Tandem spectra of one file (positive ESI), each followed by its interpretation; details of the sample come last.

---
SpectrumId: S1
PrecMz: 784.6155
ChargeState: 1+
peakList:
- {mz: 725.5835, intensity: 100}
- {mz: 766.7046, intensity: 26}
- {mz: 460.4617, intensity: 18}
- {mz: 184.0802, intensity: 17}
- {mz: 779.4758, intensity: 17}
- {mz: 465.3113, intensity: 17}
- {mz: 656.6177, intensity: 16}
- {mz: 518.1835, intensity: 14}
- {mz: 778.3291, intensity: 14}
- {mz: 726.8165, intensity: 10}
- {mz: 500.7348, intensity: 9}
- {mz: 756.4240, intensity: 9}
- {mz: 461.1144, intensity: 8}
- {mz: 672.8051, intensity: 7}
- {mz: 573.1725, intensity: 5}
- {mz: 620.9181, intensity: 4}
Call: Tentative composition C43H88NNaO7P+. Another ion of the same compound would help confirm this. It comes off at 64.6 min.

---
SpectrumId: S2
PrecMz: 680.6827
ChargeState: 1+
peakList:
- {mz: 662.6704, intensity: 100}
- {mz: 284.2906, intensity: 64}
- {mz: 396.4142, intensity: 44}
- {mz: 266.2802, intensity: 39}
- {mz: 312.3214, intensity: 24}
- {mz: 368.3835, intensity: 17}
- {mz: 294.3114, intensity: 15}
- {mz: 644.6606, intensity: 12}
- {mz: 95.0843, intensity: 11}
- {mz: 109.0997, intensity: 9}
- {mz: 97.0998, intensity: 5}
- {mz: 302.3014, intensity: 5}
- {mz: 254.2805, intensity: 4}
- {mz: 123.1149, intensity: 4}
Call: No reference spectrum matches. Formula: undetermined. Precursor loses H2O to 662.6704, 2 H2O to 644.6606. It comes off at 67.6 min.

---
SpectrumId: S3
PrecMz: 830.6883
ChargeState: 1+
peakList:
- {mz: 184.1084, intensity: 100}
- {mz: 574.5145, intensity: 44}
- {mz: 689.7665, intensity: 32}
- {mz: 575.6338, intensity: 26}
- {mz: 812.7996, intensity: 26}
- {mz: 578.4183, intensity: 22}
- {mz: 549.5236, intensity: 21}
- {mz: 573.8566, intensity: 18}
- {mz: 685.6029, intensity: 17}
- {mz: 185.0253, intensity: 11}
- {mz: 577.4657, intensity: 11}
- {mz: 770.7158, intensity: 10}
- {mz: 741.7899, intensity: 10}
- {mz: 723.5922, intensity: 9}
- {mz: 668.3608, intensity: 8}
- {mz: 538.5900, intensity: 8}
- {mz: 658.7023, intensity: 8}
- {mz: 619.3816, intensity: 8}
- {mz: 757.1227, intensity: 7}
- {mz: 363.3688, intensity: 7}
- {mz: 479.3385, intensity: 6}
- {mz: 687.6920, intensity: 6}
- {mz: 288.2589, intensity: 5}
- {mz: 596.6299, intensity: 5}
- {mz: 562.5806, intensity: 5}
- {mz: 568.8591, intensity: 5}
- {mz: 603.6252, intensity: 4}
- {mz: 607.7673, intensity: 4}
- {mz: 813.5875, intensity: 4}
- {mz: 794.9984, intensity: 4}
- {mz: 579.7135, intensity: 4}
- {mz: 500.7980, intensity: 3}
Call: Tentative composition C51H92NO7+. (p = 0.59). It comes off at 67.8 min.
Peak formulas, by exact mass: 685.6029 C44H79NO4+•; 578.4183 C34H58O7+•; 549.5236 C36H69O3+; 538.5900 C36H76NO+; 479.3385 C28H47O6+

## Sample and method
Sample origin: Homo sapiens
Acquired on: LTQ Orbitrap Velos
Study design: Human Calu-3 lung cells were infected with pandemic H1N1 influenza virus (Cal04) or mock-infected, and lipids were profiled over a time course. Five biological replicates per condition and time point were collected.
Material: cultured lung cells, lipid extract
Extract: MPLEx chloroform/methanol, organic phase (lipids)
Strain: Calu-3
Method: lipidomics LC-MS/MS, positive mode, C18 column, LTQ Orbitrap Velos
Time: 36 h
Treatment: pandemic H1N1 influenza virus (Cal04)
Title: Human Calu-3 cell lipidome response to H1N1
Keywords: omics, lipidomics, H7N9
